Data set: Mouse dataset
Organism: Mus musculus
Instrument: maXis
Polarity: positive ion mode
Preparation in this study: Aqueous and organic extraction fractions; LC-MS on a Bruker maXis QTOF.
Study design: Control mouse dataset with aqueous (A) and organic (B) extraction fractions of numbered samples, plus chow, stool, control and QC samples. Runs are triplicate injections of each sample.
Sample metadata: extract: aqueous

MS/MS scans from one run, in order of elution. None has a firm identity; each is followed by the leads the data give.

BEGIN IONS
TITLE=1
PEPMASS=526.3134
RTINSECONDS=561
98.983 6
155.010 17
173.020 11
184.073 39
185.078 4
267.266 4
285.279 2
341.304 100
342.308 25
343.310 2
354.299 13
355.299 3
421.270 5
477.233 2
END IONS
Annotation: Tentatively the lipid LPS 18:0 (C24H48NO9P, [M+H]+).
Peak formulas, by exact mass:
  98.983 = H4O4P+
  155.010 = C3H8O5P+
  173.020 = C3H10O6P+
  184.073 = C5H15NO4P+
  267.266 = C18H35O+
  341.304 = C21H41O3+
  354.299 = C21H40NO3+
  421.270 = C21H42O6P+

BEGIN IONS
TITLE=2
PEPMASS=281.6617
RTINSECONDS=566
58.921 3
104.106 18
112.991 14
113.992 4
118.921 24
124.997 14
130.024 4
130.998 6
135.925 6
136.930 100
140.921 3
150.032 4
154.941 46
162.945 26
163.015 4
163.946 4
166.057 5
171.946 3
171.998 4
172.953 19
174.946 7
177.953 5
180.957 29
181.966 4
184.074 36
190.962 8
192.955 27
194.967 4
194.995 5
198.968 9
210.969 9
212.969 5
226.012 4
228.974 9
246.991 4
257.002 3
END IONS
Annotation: Likely inorganic or metal-containing ion.

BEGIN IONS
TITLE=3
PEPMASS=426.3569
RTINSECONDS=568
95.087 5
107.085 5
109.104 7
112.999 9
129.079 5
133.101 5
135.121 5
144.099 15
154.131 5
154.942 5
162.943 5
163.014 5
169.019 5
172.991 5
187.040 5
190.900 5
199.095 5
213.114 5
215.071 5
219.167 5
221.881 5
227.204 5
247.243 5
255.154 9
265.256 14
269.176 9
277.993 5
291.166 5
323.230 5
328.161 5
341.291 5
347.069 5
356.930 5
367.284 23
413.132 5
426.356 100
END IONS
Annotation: Best ion formula, uncertain: C25H48NO4+.

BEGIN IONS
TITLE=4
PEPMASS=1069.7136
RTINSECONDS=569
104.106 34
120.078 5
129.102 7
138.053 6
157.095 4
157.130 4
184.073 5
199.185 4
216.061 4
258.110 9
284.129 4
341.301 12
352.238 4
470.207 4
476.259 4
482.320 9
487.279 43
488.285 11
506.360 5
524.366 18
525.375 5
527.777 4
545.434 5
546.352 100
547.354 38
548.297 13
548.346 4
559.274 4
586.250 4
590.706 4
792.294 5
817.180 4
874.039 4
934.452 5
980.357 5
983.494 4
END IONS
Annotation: Composition C52H108N2NaO14P2+; not identified further. Another ion of the same compound would help confirm this. Some main peaks are unassigned, so the spectrum may be mixed.

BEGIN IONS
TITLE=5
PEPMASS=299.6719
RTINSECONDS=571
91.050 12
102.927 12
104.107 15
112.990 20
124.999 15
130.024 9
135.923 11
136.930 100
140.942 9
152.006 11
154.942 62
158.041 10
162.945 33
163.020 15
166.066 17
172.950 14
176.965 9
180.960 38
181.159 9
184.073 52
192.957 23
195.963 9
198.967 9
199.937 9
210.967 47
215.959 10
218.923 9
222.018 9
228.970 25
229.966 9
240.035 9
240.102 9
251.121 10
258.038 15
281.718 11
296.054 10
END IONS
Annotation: Likely inorganic or metal-containing ion.

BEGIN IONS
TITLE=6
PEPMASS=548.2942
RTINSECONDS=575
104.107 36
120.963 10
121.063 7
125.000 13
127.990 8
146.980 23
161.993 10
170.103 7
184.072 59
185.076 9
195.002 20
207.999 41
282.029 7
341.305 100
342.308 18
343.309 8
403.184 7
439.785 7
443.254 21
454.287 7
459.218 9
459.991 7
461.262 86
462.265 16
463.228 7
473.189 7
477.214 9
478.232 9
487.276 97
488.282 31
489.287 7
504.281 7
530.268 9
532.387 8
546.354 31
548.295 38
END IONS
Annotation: Tentatively the lipid LPS 18:0 (C24H48NO9P, [M+Na]+).
Peak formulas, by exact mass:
  104.107 = C5H14NO+
  121.063 = C8H9O+
  146.980 = C2H5NaO4P+
  195.002 = C3H9NaO6P+
  341.305 = C21H41O3+
  403.184 = C17H33NaO7P+
  487.276 = C23H45NaO7P+
  548.295 = precursor

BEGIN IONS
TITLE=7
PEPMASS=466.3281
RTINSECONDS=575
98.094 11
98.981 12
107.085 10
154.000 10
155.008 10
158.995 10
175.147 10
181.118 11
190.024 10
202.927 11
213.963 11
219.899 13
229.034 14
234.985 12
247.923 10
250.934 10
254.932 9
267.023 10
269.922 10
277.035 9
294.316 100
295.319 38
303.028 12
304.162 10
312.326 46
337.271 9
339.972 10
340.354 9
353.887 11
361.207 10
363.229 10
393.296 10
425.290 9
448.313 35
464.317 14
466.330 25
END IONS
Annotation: Tentatively the lipid LPE O-18:1 (C23H48NO6P, [M+H]+).

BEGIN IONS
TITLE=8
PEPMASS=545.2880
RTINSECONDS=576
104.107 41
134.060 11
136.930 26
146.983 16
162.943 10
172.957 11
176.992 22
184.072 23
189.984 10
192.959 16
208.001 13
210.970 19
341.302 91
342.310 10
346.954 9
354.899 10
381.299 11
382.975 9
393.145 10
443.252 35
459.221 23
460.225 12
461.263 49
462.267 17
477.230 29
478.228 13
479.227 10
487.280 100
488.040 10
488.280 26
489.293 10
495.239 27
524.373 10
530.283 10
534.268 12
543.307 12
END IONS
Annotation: Best ion formula, uncertain: C25H47NaO9P+. Another ion of the same compound would help confirm this.
Peak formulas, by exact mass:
  146.983 = C4H4O4P+
  176.992 = C3H7NaO5P+
  184.072 = C9H12O4+•
  341.302 = C21H41O3+
  381.299 = C23H41O4+
